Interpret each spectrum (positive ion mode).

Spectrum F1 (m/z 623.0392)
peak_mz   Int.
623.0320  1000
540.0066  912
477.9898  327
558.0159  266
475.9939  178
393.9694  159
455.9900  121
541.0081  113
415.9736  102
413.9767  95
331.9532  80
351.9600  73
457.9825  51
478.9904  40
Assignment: Reads as inorganic or metal-containing ion. This scan alone may not settle the call. Observed at 0.0 min.

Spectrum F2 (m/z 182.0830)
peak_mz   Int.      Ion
91.0537   1000      C7H7+ (loss of C2H5NO3)
95.0486   301       C6H7O+ (loss of C3H5NO2)
107.0484  260       C7H7O+ (loss of C2H5NO2)
119.0483  199       C8H7O+ (loss of CH5NO2)
77.0388   119       C6H5+
123.0446  113       C7H7O2+ (loss of C2H5NO)
136.0753  112       C8H10NO+ (loss of CH2O2)
65.0384   93        C5H5+
92.0568   72
105.0436  56
103.0534  46        C8H7+ (loss of CH5NO3)
107.0729  43
117.0573  40
118.0638  35
79.0544   33
96.0468   27
106.0643  26
108.0511  22
Assignment: Tentatively Tyrosine, NC(Cc1ccc(O)cc1)C(=O)O (C9H11NO3, [M+H]+). Class: Carboxylic acids and derivatives. Observed at 0.3 min.
Candidates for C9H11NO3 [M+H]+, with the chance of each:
- Tyrosine, NC(Cc1ccc(O)cc1)C(=O)O (62%)
- none of these (38%)

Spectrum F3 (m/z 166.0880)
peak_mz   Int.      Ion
103.0539  1000      C8H7+ (loss of CH5NO2)
120.0805  292       C8H10N+ (loss of CH2O2)
77.0383   267       C6H5+ (loss of C3H7NO2)
91.0541   201       C7H7+ (loss of C2H5NO2)
105.0446  121
79.0532   74        C6H7+ (loss of C3H5NO2)
95.0484   65        C6H7O+ (loss of C3H5NO)
102.0461  54
78.0424   51
93.0688   46        C7H9+ (loss of C2H3NO2)
104.0570  46
118.0656  40        C8H8N+ (loss of CH4O2)
121.0851  32
119.0718  21
84.9598   21
92.0562   20
Assignment: Tentatively Phenylalanine, NC(Cc1ccccc1)C(=O)O (C9H11NO2, [M+H]+). Observed at 0.5 min.
Candidates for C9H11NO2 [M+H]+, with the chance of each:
- Phenylalanine, NC(Cc1ccccc1)C(=O)O (67%)
- none of these (33%)

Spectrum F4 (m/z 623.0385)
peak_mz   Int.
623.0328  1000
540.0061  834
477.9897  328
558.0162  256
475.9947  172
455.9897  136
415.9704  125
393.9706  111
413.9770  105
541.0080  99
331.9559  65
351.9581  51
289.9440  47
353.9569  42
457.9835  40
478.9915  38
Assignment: Reads as inorganic or metal-containing ion. This scan alone may not settle the call. Observed at 0.6 min.

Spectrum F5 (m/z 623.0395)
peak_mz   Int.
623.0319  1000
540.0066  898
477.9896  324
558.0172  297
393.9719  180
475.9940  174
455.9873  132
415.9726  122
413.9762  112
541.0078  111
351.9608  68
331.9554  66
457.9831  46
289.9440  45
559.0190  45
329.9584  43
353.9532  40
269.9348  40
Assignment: Reads as inorganic or metal-containing ion. This scan alone may not settle the call. Observed at 1.2 min.

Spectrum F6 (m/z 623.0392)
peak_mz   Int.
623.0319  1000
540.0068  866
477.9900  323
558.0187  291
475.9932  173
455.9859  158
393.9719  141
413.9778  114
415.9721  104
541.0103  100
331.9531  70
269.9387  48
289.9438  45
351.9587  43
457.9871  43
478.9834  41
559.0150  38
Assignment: Reads as inorganic or metal-containing ion. This scan alone may not settle the call. Observed at 1.7 min.

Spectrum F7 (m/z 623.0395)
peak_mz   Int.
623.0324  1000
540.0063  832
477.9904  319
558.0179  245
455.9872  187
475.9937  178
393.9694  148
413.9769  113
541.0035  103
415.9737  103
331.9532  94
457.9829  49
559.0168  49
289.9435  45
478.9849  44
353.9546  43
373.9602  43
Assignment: Reads as inorganic or metal-containing ion. This scan alone may not settle the call. Observed at 2.2 min.

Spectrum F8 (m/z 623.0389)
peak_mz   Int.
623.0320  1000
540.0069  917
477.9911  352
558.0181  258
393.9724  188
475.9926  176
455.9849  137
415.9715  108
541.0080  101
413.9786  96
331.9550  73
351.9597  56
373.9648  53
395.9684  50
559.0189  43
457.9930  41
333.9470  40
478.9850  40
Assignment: Reads as inorganic or metal-containing ion. This scan alone may not settle the call. Observed at 2.7 min.

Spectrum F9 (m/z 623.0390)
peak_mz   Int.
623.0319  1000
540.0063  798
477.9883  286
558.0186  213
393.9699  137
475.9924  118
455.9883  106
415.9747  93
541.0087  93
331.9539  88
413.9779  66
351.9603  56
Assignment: Reads as inorganic or metal-containing ion. This scan alone may not settle the call. Observed at 3.3 min.

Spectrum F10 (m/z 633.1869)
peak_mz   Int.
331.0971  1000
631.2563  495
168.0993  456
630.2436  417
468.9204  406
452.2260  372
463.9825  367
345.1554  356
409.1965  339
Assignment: Ion formula C28H34NaO15+; adduct and structure open. This scan alone may not settle the call. Observed at 3.6 min.

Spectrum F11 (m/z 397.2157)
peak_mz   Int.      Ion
272.1276  1000      C16H18NO3+
273.1336  250
83.0879   157
136.0741  84        C8H10NO+
212.1052  71        C14H14NO+
138.0918  68        C8H12NO+
150.0927  64
198.0911  61        C13H12NO+
293.1471  52        C15H21N2O4+
213.1156  48
126.0911  46        C7H12NO+
397.2122  43        C23H29N2O4+ precursor
84.9632   42
257.1005  41
Assignment: Ion formula probably C23H29N2O4+. This scan alone may not settle the call. Observed at 3.6 min.

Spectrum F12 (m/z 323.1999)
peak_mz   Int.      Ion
108.0805  1000      C7H10N+
180.1013  530       C10H14NO2+
245.1660  125       C15H21N2O+ (loss of C2H6O3)
120.0803  102       C8H10N+
95.0862   97        C7H11+
121.0877  94
138.0905  93        C8H12NO+
124.0762  92        C7H10NO+
168.1017  90        C9H14NO2+
122.0966  86        C8H12N+
181.1042  61
198.1143  55
150.0919  54        C9H12NO+
167.0925  52
166.0870  49        C9H12NO2+
110.0597  44        C6H8NO+
169.1067  43
93.0672   41        C2H9N2O2+
Assignment: Ion formula probably C17H27N2O4+. This spectrum alone may not be enough to confirm it. Observed at 3.7 min.

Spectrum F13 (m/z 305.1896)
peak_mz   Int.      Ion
180.1019  1000      C10H14NO2+
124.0752  328       C7H10NO+
108.0807  312       C7H10N+
138.0906  298       C8H12NO+
121.0878  287
120.0803  249       C8H10N+
95.0851   154       C7H11+
162.0918  116       C10H12NO+
181.1054  106
166.0863  103       C9H12NO2+
245.1638  101       C15H21N2O+ (loss of C2H4O2)
122.0941  87
67.0532   84        C5H7+
110.0960  72        C7H12N+
107.0736  62
106.0646  46        C7H8N+
217.1700  38
231.1255  36
Assignment: Ion formula probably C17H25N2O3+. Observed at 3.7 min.

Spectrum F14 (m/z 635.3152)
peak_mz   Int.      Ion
344.1732  1000      C22H22N3O+
343.1661  341
469.2552  304
345.1749  195
512.2395  168
513.2455  61
470.2599  51
468.2492  35
Assignment: Ion formula probably C34H43N4O8+. Observed at 3.8 min.

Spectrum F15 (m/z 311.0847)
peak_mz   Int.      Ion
156.0768  1000      C6H10N3O2+
108.0443  658       C6H6NO+
92.0491   424       C6H6N+
156.0106  333       C6H6NO2S+
154.0617  191
173.0583  157
141.0531  74        C7H9O3+
157.0770  68
230.0794  67
155.0663  61
125.0576  58
245.1013  58        C12H13N4O2+ (loss of H2O2S)
218.0230  57        C6H8N3O4S+ (loss of C6H7N)
127.0497  56        C5H7N2O2+
109.0461  56
65.0385   55        C5H5+
124.0506  45        C5H6N3O+
93.0553   30
Assignment: Tentatively Sulfadimethoxine, COc1cc(NS(=O)(=O)c2ccc(N)cc2)nc(OC)n1 (C12H14N4O4S, [M+H]+). Class: Benzene and substituted derivatives. This scan alone may not settle the call. Observed at 3.9 min.
Candidates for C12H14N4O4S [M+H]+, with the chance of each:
- Sulfadimethoxine, COc1cc(NS(=O)(=O)c2ccc(N)cc2)nc(OC)n1 (70%)
- Sulfadoxine, COc1ncnc(NS(=O)(=O)c2ccc(N)cc2)c1OC (7%)
- sulphamoprine, COc1cc(OC)nc(NS(=O)(=O)c2ccc(N)cc2)n1 (5%)
- none of these (18%)

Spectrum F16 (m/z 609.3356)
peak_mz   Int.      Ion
468.2511  1000
593.3345  546
344.1711  318
466.2362  248
594.3300  173
469.2538  160
345.1780  146
343.1613  105
329.1510  98
360.1646  86
301.1556  81
180.1016  63        C10H14NO2+
359.1597  63
408.2352  61        C22H34NO6+
325.1558  55
381.6891  53
385.1233  53        C21H21O7+
219.1455  50
Assignment: Likely formula C33H44N4O7 ([M+H]+, ion C33H45N4O7+). This scan alone may not settle the call. Observed at 3.9 min.

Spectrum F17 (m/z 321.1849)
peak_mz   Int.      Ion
108.0807  1000      C7H10N+
136.0754  868       C8H10NO+
150.0913  701       C9H12NO+
168.1021  400       C9H14NO2+
126.0913  244       C7H12NO+
178.0847  196       C10H12NO2+
83.0850   193       C6H11+
196.0955  121       C10H14NO3+
151.0944  101
109.0844  66
132.0794  63        C9H10N+
137.0779  56
122.0975  50        C8H12N+
134.0951  48        C9H12N+
169.1073  44
261.1608  38
233.1634  36
148.0736  34
Assignment: Ion formula probably C17H25N2O4+. This scan alone may not settle the call. Observed at 3.9 min.

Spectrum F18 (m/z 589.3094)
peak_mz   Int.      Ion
421.2370  1000
297.1556  265
271.1457  224
589.3066  224
420.2244  213       C25H30N3O3+
422.2376  198
180.0986  162
406.2122  128
407.2129  120
298.1663  112
282.1466  92
342.1961  70        C23H24N3+
403.2079  67
365.1537  62        C26H21O2+
465.2258  61        C28H33O6+
419.2142  60        C22H31N2O6+
263.0793  58        C16H11N2O2+
344.1638  57        C23H22NO2+
Assignment: Likely formula C33H40N4O6 ([M+H]+, ion C33H41N4O6+). This scan alone may not settle the call. Observed at 4.0 min.
Candidates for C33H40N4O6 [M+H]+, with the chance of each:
- C=CC1=C(C)C(CC2=NC(=Cc3[nH]c(CC4NC(=O)C(C)=C4CC)c(C)c3CCC(=O)O)C(CCC(=O)O)=C2C)NC1=O (42%)
- none of these (58%)

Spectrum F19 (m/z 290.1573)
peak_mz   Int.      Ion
246.1271  1000      C18H16N+ (loss of C2H4O)
290.1538  334       C20H20NO+ precursor
247.1302  213
91.0539   168       C7H7+
168.0793  113       C12H10N+
244.1159  74
245.1240  44
167.0731  35
128.0608  27
84.9598   26
112.9200  22
248.1317  21
Assignment: Ion formula probably C20H20NO+. Observed at 4.0 min.

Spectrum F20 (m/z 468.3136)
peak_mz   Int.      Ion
180.1028  1000      C10H14NO2+
110.0709  250       C5H8N3+
468.3099  217       C24H42N3O6+ precursor
156.0751  172       C6H10N3O2+
303.1738  150
124.0747  120       C7H10NO+
347.1656  115
168.0650  113       C8H10NO3+
181.1059  93
345.1708  70
422.2859  66
180.0757  62        C8H10N3O2+
148.0790  61
166.0848  55        C9H12NO2+
254.0760  51        C10H12N3O5+
283.0581  50
327.1261  50
279.2228  47
Assignment: Ion formula probably C24H42N3O6+. This scan alone may not settle the call. Observed at 4.0 min.
Candidates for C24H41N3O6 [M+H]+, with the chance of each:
- O=C(O)CCCCCCCCCCCCCCCC(O)C(=O)NC(Cc1cnc[nH]1)C(=O)O (in silico) (8%)
- CCCCCCCCC1OOC(CCCCCCCC(=O)NC(Cc2cnc[nH]2)C(=O)O)O1 (in silico) (4%)
- none of these (88%)

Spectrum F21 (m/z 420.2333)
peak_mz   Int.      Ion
295.1447  1000
296.1466  208
235.1257  113
130.0651  69        C9H8N+
83.0848   46        C6H11+
180.1013  36
221.1028  33
236.1228  32
126.0909  29
295.1087  27
222.1101  27
280.1218  25
178.0824  25
273.0450  23
231.1824  23
402.8640  22
294.1397  22
136.0734  20
Assignment: Ion formula probably C25H30N3O3+. This scan alone may not settle the call. Observed at 4.1 min.

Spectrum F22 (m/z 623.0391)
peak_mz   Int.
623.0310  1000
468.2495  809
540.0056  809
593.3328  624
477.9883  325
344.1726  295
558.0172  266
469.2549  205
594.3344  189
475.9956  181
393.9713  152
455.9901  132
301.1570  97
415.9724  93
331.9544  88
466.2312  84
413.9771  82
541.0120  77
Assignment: Reads as inorganic or metal-containing ion. This scan alone may not settle the call. Observed at 4.1 min.

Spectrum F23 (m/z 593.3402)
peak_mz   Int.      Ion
344.1727  1000      C22H22N3O+
343.1655  487
593.3333  332       C33H45N4O6+ precursor
345.1761  238
468.2494  221
469.2567  193       C28H37O6+
470.2628  113
346.1812  37
Assignment: Likely formula C33H44N4O6 ([M+H]+, ion C33H45N4O6+). Class: Tetrapyrroles and derivatives. Observed at 4.1 min.
Candidates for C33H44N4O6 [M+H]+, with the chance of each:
- CCC1=C(C)C(=O)NC1CC1=NC(=Cc2[nH]c(CC3NC(=O)C(CC)C3C)c(C)c2CCC(=O)O)C(CCC(=O)O)=C1C (in silico) (12%)
- CCC=C(C)C(Cc1[nH]c(C=C2N=C(CC3NC(=O)C(C)=C3CC)C(C)=C2CCC(=O)O)c(CCC(=O)O)c1C)NC=O (4%)
- none of these (84%)

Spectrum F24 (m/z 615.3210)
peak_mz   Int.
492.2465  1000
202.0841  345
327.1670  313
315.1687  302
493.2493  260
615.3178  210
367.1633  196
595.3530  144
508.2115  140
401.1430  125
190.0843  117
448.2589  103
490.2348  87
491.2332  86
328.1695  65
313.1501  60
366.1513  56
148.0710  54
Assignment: Tentatively Urobilinogen, CCC1=C(C)C(Cc2[nH]c(Cc3[nH]c(CC4NC(=O)C(C)=C4CC)c(C)c3CCC(=O)O)c(CCC(=O)O)c2C)NC1=O (C33H44N4O6, [M+Na]+). Class: Tetrapyrroles and derivatives. Observed at 4.1 min.
Candidates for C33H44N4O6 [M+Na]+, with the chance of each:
- Urobilinogen, CCC1=C(C)C(Cc2[nH]c(Cc3[nH]c(CC4NC(=O)C(C)=C4CC)c(C)c3CCC(=O)O)c(CCC(=O)O)c2C)NC1=O (51%)
- CCC1=C(C)C(Cc2[nH]c(Cc3[nH]c(CC4NC(=O)C(CC)=C4C)c(C)c3CCC(=O)O)c(CCC(=O)O)c2C)NC1=O (7%)
- none of these (42%)

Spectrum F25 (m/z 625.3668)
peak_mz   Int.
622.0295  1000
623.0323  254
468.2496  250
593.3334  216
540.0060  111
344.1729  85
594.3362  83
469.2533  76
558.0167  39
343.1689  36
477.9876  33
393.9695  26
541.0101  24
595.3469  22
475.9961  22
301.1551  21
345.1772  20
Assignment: Ion formula C34H49N4O7+; adduct and structure open. This scan alone may not settle the call. Much of the strong signal is not assigned to this ion. Observed at 4.1 min.

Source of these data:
Organism or sample type: Homo sapiens
MS platform: maXis
Study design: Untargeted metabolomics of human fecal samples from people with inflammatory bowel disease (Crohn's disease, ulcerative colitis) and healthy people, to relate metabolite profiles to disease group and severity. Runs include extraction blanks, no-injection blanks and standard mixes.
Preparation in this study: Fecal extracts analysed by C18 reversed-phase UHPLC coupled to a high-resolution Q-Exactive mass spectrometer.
Material: feces
Clinical group: Crohn's disease
Project: IBD Severity Part 2 Human Samples
